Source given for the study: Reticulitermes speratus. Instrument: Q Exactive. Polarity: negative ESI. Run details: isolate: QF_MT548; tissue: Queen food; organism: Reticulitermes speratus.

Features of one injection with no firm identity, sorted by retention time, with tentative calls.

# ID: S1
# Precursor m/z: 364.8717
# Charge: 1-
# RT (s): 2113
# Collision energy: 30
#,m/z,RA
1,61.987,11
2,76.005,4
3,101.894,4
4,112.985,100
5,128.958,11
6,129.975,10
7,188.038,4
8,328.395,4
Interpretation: Likely inorganic or metal-containing ion.

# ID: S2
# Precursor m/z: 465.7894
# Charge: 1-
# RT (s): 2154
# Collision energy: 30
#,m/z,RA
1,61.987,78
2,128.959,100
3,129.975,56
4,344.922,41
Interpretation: Likely inorganic or metal-containing ion.

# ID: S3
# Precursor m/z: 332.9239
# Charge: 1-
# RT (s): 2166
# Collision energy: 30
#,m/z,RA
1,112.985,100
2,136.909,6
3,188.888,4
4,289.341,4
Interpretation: Likely inorganic or metal-containing ion.

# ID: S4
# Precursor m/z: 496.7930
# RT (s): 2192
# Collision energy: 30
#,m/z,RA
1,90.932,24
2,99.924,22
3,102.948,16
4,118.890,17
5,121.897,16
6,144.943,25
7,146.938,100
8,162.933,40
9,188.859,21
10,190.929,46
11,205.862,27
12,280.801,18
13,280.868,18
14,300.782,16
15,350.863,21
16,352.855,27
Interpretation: Likely inorganic or metal-containing ion.

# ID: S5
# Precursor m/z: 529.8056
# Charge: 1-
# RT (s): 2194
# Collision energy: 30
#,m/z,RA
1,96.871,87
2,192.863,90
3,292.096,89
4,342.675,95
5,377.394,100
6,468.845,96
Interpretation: Likely inorganic or metal-containing ion.

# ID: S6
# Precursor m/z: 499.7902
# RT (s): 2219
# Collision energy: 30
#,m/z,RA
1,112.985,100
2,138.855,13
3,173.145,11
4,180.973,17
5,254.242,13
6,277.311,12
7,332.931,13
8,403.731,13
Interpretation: Likely inorganic or metal-containing ion.

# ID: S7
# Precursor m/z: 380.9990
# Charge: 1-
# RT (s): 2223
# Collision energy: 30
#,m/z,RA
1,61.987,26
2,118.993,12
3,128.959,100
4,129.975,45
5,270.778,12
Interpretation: Likely inorganic or metal-containing ion.

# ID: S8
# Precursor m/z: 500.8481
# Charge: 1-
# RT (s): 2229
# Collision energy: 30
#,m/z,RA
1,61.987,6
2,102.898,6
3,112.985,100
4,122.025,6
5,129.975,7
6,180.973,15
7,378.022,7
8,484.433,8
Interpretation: Likely inorganic or metal-containing ion.
